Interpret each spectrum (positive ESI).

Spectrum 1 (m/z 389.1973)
107.0859 | 390 "C8H11+"
119.0858 | 151 "C9H11+"
125.0963 | 252 "C8H13O+"
203.1279 | 161 "C10H19O4+"
227.1069 | 151 "C15H15O2+"
253.1221 | 156 "C17H17O2+"
267.1378 | 168 "C18H19O2+"
269.1175 | 216 "C17H17O3+"
271.1333 | 158 "C17H19O3+"
283.1331 | 180 "C18H19O3+"
285.1487 | 155 "C18H21O3+"
297.1124 | 170
329.1383 | 221 "C19H21O5+ (C3H8O lost)"
329.1744 | 213 "C20H25O4+ (C2H4O2 lost)"
357.1320 | 207
387.1790 | 187
387.2562 | 999
389.1947 | 677 "precursor"
Interpretation: Ion formula probably C22H29O6+. (p = 0.85). Elutes at 498 s.

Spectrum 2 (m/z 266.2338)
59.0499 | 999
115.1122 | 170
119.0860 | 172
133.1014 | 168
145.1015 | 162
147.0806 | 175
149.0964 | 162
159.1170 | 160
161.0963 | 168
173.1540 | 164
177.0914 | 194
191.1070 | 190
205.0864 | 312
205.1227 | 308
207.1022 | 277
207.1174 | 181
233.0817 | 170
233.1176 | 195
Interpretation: Ion C13H32NO4+, likely [M+NH4]+ of C13H28O4; structure open. Elutes at 501 s.

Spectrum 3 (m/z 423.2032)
241.1221 | 476 "C16H17O2+"
243.1382 | 449 "C16H19O2+"
245.1175 | 497 "C15H17O3+"
257.1177 | 520 "C16H17O3+"
269.1174 | 490
271.1331 | 466 "C17H19O3+"
285.1131 | 488
285.1488 | 565 "C18H21O3+"
301.1424 | 593 "C18H21O4+"
313.1439 | 572 "C19H21O4+"
327.1592 | 510 "C20H23O4+ (C2H8O4 lost)"
345.1698 | 573 "C20H25O5+ (C2H6O3 lost)"
373.1279 | 463
373.1651 | 605 "C21H25O6+ (CH6O2 lost)"
391.1731 | 484
405.1916 | 493 "C22H29O7+ (H2O lost)"
421.1846 | 615
423.2002 | 999 "precursor"
Interpretation: Ion formula probably C22H31O8+. (p = 0.87). Elutes at 495 s.

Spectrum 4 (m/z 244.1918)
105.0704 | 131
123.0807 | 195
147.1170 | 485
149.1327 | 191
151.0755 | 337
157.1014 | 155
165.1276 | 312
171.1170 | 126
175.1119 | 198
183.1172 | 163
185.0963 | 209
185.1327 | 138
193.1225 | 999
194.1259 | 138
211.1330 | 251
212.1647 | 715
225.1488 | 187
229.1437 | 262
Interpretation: The ion is C13H26NO3+. Much of the strong signal is not assigned to this ion. Elutes at 498 s.

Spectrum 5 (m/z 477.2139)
81.0706 | 138 "C6H9+"
95.0861 | 146 "C7H11+"
107.0861 | 144 "C8H11+"
109.0653 | 136 "C7H9O+"
119.0860 | 149 "C9H11+"
133.1014 | 126 "C10H13+"
135.0808 | 156 "C9H11O+"
151.0756 | 127 "C9H11O2+"
253.1229 | 127 "C17H17O2+"
299.1277 | 131 "C18H19O4+"
325.1433 | 148 "C20H21O4+"
427.1754 | 125 "C24H27O7+ (CH6O2 lost)"
443.2066 | 132
445.1496 | 145
459.2019 | 137 "C25H31O8+ (H2O lost)"
461.2176 | 131
475.1943 | 219
477.2104 | 999 "precursor"
Interpretation: Ion formula probably C25H33O9+. (p = 0.79). Elutes at 492 s.

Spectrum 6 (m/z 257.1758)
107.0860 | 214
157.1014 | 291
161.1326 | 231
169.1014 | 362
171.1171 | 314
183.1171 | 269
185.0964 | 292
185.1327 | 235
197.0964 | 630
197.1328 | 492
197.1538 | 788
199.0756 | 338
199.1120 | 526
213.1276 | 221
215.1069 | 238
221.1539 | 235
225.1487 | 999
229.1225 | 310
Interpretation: Ion formula probably C14H25O4+. Elutes at 496 s.

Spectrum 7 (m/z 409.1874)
201.0914 | 345 "C13H13O2+"
215.1068 | 382 "C14H15O2+"
229.1223 | 413 "C15H17O2+"
239.1067 | 380
241.1226 | 396 "C16H17O2+"
257.1170 | 449 "C16H17O3+"
271.1334 | 447 "C17H19O3+"
273.1126 | 372 "C16H17O4+"
299.1279 | 422 "C18H19O4+"
301.1437 | 346 "C18H21O4+"
315.1586 | 442 "C19H23O4+ (C2H6O4 lost)"
317.1373 | 418
331.1530 | 385 "C19H23O5+ (C2H6O3 lost)"
359.1492 | 412 "C20H23O6+ (CH6O2 lost)"
361.1642 | 355 "C20H25O6+ (CH4O2 lost)"
375.1810 | 346
377.1591 | 397 "C20H25O7+ (CH4O lost)"
409.1844 | 999 "precursor"
Interpretation: Ion C21H29O8+, likely [M+H]+ of C21H28O8; structure open. (p = 0.82). Elutes at 493 s.

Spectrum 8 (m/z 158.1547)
57.0706 | 41 "C4H9+"
69.0706 | 10 "C5H9+ (C4H11NO lost)"
91.0549 | 17
95.0861 | 15 "C7H11+ (C2H9NO lost)"
102.0918 | 221 "C5H12NO+ (C4H8 lost)"
105.0703 | 15
117.0702 | 20
123.0807 | 16
129.0702 | 48
131.0493 | 10
131.0857 | 77
141.0700 | 17
142.0779 | 67
144.0938 | 17
156.0944 | 13
158.1541 | 999 "precursor"
Interpretation: Ion C9H20NO+, likely [M+H]+ of C9H19NO; structure open. (p = 0.83). Elutes at 499 s.

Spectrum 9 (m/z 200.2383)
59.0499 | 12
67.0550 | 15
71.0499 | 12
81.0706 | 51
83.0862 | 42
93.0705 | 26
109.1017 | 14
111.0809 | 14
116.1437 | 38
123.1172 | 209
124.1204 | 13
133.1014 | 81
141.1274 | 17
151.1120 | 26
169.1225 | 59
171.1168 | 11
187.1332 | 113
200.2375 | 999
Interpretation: Ion formula probably C13H30N+. Elutes at 502 s.

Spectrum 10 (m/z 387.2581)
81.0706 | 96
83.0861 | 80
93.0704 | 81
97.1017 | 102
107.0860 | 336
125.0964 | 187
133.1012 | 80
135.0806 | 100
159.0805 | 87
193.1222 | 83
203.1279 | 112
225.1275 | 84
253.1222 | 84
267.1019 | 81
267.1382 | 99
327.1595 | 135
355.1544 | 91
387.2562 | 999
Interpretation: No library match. No confident formula. Fragments with one fitting formula: 133.1012 C10H13+, 107.0860 C8H11+, 97.1017 C7H13+, 93.0704 C7H9+, 83.0861 C6H11+, 81.0706 C6H9+. Elutes at 498 s.

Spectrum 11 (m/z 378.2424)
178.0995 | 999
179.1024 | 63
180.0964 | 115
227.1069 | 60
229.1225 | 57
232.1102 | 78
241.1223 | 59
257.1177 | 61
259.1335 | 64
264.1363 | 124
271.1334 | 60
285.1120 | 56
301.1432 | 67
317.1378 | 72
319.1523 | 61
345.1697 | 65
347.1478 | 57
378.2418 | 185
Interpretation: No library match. Candidate ion formulas, none certain: C18H37NO5P+ (score 0.08, explains 36%). Elutes at 502 s.

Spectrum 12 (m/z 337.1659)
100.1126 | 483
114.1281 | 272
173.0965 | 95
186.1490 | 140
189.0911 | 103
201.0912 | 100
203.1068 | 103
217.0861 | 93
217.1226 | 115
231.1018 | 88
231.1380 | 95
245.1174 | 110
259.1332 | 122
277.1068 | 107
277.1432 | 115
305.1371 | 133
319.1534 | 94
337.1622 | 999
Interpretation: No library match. No confident formula. Precursor loses C2H4O2 to 277.1432. Fragments with one fitting formula: 114.1281 C7H16N+, 100.1126 C6H14N+. Elutes at 492 s.

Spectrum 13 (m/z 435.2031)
108.0812 | 451
152.0569 | 711
227.1073 | 159 "C15H15O2+"
241.1226 | 157 "C16H17O2+"
255.1018 | 179 "C16H15O3+"
271.1324 | 158 "C17H19O3+"
283.1328 | 166 "C18H19O3+"
297.1488 | 215 "C19H21O3+"
311.1289 | 158
341.1745 | 164 "C21H25O4+ (C2H6O4 lost)"
343.1537 | 171 "C20H23O5+ (C3H8O3 lost)"
357.1709 | 196 "C21H25O5+ (C2H6O3 lost)"
403.1395 | 184
403.1728 | 216
417.1910 | 189 "C23H29O7+ (H2O lost)"
433.1840 | 321
433.2212 | 170
435.1995 | 999 "precursor"
Interpretation: Ion formula probably C23H31O8+. (p = 0.67). Elutes at 500 s.

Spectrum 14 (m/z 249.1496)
59.0499 | 196 "C3H7O+"
133.1014 | 147 "C10H13+"
145.1013 | 179 "C11H13+"
161.0962 | 234 "C11H13O+ (C4H8O2 lost)"
173.0963 | 137 "C12H13O+ (C3H8O2 lost)"
175.0756 | 159 "C11H11O2+ (C4H10O lost)"
175.1120 | 151 "C12H15O+ (C3H6O2 lost)"
189.0912 | 364 "C12H13O2+ (C3H8O lost)"
189.1275 | 217 "C13H17O+ (C2H4O2 lost)"
191.1067 | 229 "C12H15O2+ (C3H6O lost)"
203.1432 | 146 "C14H19O+ (CH2O2 lost)"
217.0862 | 166
221.1536 | 155 "C14H21O2+ (CO lost)"
231.1382 | 282 "C15H19O2+ (H2O lost)"
232.2062 | 143
233.1175 | 282 "C14H17O3+ (CH4 lost)"
247.2251 | 142
249.1483 | 999 "precursor"
Interpretation: The ion is C15H21O3+. A better scan would help confirm this. (p = 0.98). Elutes at 493 s.

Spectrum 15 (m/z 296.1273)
105.0704 | 527 "C8H9+"
133.0650 | 429 "C9H9O+"
151.0755 | 620 "C9H11O2+"
175.1120 | 403
177.0913 | 435 "C11H13O2+"
179.0705 | 674
187.0523 | 710 "C9H12ClO2+"
203.1069 | 497
205.0862 | 483
211.0967 | 605
215.0472 | 999 "C10H12ClO3+ (C2H11NO2 lost)"
223.1118 | 395
235.1331 | 547
237.0913 | 437
237.1123 | 470
237.1274 | 637
247.0734 | 987 "C11H16ClO4+ (CH7NO lost)"
263.1277 | 424
Interpretation: Ion formula probably C12H23ClNO5+. (p = 0.84). Elutes at 500 s.

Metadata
Listed for the study as a whole: Synechococcus, environmental samples
Acquired on: Q Exactive HF-X
Preparation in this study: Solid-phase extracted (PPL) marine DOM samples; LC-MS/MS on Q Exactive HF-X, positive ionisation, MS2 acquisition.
Method: positive mode, MS2, Q Exactive HF-X
Data set: DOM Interlab-LCMS 2021 - lab 18
Keywords: DOM, Interlab LCMS
MassIVE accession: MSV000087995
